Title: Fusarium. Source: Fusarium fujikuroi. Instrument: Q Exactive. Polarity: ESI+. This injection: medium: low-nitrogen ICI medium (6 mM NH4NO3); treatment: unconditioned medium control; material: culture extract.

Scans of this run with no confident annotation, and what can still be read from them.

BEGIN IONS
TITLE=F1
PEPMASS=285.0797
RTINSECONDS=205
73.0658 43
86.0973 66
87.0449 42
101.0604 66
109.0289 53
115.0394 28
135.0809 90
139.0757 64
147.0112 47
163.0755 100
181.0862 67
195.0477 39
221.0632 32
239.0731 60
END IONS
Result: By mass alone: 135.0809 C9H11O+, 115.0394 C5H7O3+, 109.0289 C6H5O2+, 101.0604 C5H9O2+, 87.0449 C4H7O2+, 73.0658 C4H9O+.

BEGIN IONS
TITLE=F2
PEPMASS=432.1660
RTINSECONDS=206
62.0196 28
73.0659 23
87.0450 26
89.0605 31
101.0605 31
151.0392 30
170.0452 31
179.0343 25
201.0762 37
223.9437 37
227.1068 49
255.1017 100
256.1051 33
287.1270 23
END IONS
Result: By mass alone: 101.0605 C5H9O2+, 89.0605 C4H9O2+, 87.0450 C4H7O2+. Often a marker: 89.0605 (polyethylene glycol unit); isomers are possible.

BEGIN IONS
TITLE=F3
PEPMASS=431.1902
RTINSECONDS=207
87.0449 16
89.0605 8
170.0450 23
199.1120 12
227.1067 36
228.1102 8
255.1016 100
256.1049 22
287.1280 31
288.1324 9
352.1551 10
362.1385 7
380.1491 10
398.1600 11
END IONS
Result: By mass alone: 89.0605 C4H9O2+, 87.0449 C4H7O2+.
